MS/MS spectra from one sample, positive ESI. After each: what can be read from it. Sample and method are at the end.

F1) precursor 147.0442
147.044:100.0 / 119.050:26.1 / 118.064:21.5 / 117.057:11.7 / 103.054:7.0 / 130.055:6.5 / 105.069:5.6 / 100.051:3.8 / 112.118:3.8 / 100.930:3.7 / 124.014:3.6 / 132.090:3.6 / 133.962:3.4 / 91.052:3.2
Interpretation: Ion formula C9H7O2+; adduct and structure open. Retention time: 40 s.

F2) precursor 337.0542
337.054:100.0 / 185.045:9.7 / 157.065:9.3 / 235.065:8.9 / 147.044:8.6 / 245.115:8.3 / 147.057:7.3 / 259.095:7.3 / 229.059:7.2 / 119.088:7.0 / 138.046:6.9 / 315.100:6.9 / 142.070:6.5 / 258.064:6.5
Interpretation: Ion formula probably C13H14NaO9+. Another ion of the same compound would help confirm this. Retention time: 40 s.

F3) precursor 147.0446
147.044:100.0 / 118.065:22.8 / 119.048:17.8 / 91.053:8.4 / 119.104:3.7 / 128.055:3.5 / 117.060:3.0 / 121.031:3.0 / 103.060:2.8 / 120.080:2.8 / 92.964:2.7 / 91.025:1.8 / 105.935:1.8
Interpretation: Neutral losses: CO to 119.048. Retention time: 41 s.

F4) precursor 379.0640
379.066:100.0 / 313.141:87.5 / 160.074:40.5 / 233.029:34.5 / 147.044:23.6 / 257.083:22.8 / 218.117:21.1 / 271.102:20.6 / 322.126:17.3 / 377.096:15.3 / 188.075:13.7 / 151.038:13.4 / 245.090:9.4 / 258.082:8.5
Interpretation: Ion formula probably C15H16NaO10+. A better scan would help confirm this. Retention time: 41 s.

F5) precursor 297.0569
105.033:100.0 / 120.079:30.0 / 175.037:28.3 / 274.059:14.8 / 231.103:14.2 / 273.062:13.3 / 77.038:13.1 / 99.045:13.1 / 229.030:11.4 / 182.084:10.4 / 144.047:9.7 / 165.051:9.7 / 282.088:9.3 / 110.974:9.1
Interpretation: By mass alone: 77.038 C6H5+. Candidate ion formulas, none certain: C12H14ClN4OS+, score 0.23. Retention time: 41 s.

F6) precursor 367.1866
367.187:100.0 = C18H27N2O6+ precursor / 160.075:16.7 = C10H10NO+ / 322.128:10.9 = C16H20NO6+ / 161.079:3.1 / 323.132:2.0 / 205.133:1.7 = C12H17N2O+ / 166.089:1.7 / 365.109:0.9 / 187.039:0.8 = C11H7O3+ / 202.075:0.7 / 159.068:0.5
Interpretation: Tentatively CN(C)CCc1c[nH]c2ccc(OC3OC(CO)C(O)C(O)C3O)cc12 or a related isomer (C18H26N2O6, [M+H]+). Retention time: 42 s.
Structure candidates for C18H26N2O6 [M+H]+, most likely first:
  CN(C)CCc1c[nH]c2ccc(OC3OC(CO)C(O)C(O)C3O)cc12: 54%
  CN(C)CCc1c[nH]c2cc(OC3OC(CO)C(O)C(O)C3O)ccc12: 18%
  not listed: 28%

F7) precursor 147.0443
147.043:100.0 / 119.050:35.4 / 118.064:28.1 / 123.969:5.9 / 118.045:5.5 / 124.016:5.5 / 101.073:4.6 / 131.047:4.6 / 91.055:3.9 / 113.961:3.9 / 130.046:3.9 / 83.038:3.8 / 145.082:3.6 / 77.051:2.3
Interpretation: Ion formula C9H7O2+; adduct and structure open. Retention time: 42 s.

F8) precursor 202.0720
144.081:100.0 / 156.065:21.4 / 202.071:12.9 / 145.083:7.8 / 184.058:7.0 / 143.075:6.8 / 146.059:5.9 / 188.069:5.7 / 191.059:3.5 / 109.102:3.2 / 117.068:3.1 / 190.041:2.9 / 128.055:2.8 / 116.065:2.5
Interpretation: Ion formula probably C8H12NO5+. A better scan would help confirm this. Some main peaks are unassigned, so the spectrum may be mixed. Retention time: 42 s.

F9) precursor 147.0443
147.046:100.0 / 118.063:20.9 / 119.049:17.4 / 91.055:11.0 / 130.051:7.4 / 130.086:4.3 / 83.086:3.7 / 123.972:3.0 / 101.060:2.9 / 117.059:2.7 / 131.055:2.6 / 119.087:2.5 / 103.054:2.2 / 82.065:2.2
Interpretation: Neutral losses: CO to 119.049, CO2 to 103.054. By mass alone: 103.054 C8H7+, 91.055 C7H7+, 82.065 C5H8N+. Possible markers: 91.055 (benzyl or tropylium). Retention time: 43 s.

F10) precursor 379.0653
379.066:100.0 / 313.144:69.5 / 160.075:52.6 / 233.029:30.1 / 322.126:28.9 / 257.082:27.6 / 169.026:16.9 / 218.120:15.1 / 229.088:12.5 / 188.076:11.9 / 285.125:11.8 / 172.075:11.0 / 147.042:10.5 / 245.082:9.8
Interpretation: Ion formula probably C15H21Cl2N2O3S+. A better scan would help confirm this. Retention time: 43 s.

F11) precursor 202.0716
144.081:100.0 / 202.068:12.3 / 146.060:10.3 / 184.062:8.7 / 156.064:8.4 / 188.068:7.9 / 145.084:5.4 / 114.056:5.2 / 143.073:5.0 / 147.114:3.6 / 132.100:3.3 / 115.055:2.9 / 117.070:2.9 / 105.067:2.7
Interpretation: Ion formula probably C8H12NO5+. A better scan would help confirm this. Some main peaks are unassigned, so the spectrum may be mixed. Retention time: 43 s.

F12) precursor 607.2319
349.143:100.0 = C22H21O4+ / 350.146:22.3 / 379.064:12.5 / 367.189:9.6 / 166.085:9.5 / 345.244:9.4 / 328.179:8.9 / 351.147:8.7 / 125.061:7.6 / 281.084:7.0 / 188.071:4.8 / 205.100:4.8 = C16H13+ / 233.026:4.4 = C6H10NaO8+ / 259.098:4.4
Interpretation: Ion C35H36NaO8+, likely [M+Na]+ of C35H36O8; structure open. A better scan would help confirm this. Retention time: 43 s.

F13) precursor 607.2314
349.141:100.0 = C20H22NaO4+ / 350.145:32.5 / 346.242:11.5 / 345.246:11.3 / 367.195:6.9 / 281.078:6.5 = C15H14NaO4+ / 147.043:6.2 = C9H7O2+ / 205.094:6.1 / 327.157:5.8 = C18H24NaO4+ / 351.141:5.2 = C16H24NaO7+ / 379.073:5.2 / 367.158:5.0 / 259.098:5.0 / 177.055:4.7 = C10H9O3+
Interpretation: Ion C35H36NaO8+, likely [M+Na]+ of C35H36O8; structure open. A better scan would help confirm this. Retention time: 44 s.

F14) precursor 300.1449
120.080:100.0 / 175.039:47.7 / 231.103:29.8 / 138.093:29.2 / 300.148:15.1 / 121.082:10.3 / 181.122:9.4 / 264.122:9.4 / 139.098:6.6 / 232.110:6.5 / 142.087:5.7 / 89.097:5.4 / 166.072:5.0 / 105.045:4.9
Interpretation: Ion formula C14H22NO6+; adduct and structure open. A better scan would help confirm this. Retention time: 46 s.

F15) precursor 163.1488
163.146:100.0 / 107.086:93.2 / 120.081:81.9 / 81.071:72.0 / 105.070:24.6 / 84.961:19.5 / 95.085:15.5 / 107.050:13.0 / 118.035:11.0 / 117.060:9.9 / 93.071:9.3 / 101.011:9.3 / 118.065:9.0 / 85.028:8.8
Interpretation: Neutral losses: C4H8 to 107.086, C5H8 to 95.085. By mass alone: 107.086 C8H11+, 105.070 C8H9+, 95.085 C7H11+, 81.071 C6H9+. Retention time: 46 s.

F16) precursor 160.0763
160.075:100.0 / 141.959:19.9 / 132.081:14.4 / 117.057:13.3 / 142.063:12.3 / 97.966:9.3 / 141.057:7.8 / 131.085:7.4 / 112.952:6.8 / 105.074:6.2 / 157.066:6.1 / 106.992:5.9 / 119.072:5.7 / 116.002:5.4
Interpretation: Ion C10H10NO+, likely [M+H]+ of C10H9NO; structure open. Retention time: 46 s.

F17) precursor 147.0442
147.045:100.0 = C9H7O2+ precursor / 119.050:31.9 = C8H7O+ / 118.064:14.9 / 91.055:7.9 = C7H7+ / 130.050:5.2 / 125.037:3.6 / 128.937:3.4 / 124.014:3.2 / 93.130:3.0 / 105.074:3.0 / 117.057:3.0 / 106.003:2.7 / 128.045:2.7 / 133.055:2.5
Interpretation: Ion formula C9H7O2+; adduct and structure open. A better scan would help confirm this. Retention time: 47 s.

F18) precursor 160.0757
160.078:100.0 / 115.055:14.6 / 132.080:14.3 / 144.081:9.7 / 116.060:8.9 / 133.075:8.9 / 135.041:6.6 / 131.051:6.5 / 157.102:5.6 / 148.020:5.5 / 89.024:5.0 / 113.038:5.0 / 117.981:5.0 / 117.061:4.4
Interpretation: Neutral losses: CO to 132.080, CH3NO to 115.055. Candidate ion formulas, none certain: C10H10NO+, score 0.78. Under C10H10NO+: fragment formulas: 132.080 C9H10N+, 115.055 C9H7+, 113.038 C9H5+. Retention time: 47 s.

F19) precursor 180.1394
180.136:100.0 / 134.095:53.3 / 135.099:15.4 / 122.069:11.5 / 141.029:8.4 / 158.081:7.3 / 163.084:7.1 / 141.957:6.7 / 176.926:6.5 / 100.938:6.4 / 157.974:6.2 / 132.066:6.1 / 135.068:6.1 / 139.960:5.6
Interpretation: No annotation. Retention time: 48 s.

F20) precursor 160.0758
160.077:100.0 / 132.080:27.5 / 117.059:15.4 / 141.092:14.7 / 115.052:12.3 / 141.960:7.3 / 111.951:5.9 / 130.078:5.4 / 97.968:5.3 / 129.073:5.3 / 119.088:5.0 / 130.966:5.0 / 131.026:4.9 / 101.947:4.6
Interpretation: Neutral losses: CO to 132.080. By mass alone: 132.080 C9H10N+. Retention time: 48 s.

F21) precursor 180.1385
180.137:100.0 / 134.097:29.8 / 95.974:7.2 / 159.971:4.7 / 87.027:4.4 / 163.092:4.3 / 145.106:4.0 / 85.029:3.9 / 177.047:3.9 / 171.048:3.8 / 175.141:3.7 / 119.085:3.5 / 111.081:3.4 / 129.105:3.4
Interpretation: Ion formula probably C11H18NO+. Retention time: 48 s.

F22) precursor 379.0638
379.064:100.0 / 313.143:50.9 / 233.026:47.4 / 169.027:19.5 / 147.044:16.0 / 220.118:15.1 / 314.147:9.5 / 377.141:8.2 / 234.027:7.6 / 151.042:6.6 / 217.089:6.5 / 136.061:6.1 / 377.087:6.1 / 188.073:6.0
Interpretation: Ion formula probably C15H16NaO10+. A better scan would help confirm this. Retention time: 49 s.

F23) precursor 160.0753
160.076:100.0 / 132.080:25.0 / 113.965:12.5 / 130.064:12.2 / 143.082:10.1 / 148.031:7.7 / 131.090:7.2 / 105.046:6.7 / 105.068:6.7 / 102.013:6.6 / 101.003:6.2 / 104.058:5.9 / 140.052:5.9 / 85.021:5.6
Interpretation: Ion formula C10H10NO+; adduct and structure open. A better scan would help confirm this. Retention time: 50 s.

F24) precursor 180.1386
180.139:100.0 = C11H18NO+ precursor / 134.096:92.5 = C9H12N+ / 157.973:17.9 / 162.093:13.5 / 103.054:11.9 = C8H7+ / 121.060:11.7 / 161.132:10.0 / 119.018:9.2 / 107.050:8.0 = C7H7O+ / 141.995:7.7 / 163.088:7.7 / 150.034:7.4 / 127.053:7.0 / 91.052:6.5
Interpretation: Ion formula probably C11H18NO+. Retention time: 50 s.

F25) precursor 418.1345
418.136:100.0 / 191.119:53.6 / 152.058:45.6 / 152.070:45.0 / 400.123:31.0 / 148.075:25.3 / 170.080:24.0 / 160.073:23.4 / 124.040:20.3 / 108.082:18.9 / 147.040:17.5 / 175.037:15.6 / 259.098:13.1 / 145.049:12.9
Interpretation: Ion formula probably C17H24NO11+. A better scan would help confirm this. Retention time: 51 s.

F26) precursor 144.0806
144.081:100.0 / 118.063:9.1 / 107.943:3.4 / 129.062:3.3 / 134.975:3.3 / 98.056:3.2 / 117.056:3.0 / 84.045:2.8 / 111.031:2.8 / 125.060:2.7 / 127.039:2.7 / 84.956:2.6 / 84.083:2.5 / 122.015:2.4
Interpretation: Ion formula C10H10N+; adduct and structure open. A better scan would help confirm this. Retention time: 52 s.

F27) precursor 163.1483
163.147:100.0 = C12H19+ precursor / 107.086:89.0 = C8H11+ / 81.069:66.8 = C6H9+ / 105.071:16.8 = C8H9+ / 117.053:15.5 / 87.041:12.4 / 142.026:11.3 / 117.036:11.0 / 99.046:10.2 / 120.078:9.4 / 91.055:8.8 = C7H7+ / 100.048:8.6 / 115.033:8.6 / 133.095:8.6
Interpretation: Ion formula C12H19+; adduct and structure open. A better scan would help confirm this. Retention time: 52 s.

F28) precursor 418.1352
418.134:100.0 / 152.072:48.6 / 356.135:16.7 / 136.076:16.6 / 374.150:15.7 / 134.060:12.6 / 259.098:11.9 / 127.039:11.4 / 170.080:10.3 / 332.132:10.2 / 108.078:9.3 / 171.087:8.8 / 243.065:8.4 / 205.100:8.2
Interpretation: Ion C17H24NO11+, likely [M+H]+ of C17H23NO11; structure open. Retention time: 54 s.

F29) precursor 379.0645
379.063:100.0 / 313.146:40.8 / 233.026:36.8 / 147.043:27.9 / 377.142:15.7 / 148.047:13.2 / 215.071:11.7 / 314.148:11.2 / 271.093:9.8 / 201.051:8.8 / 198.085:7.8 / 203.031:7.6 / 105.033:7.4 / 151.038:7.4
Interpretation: Ion formula probably C15H16NaO10+. A better scan would help confirm this. Retention time: 55 s.

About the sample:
Organism or sample type: Citrus sinensis
Acquired on: maXis 4G
Preparation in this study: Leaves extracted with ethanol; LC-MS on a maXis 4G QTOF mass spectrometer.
Material: leaf
Method: maXis 4G LC-MS
Extract: ethanol
Dataset: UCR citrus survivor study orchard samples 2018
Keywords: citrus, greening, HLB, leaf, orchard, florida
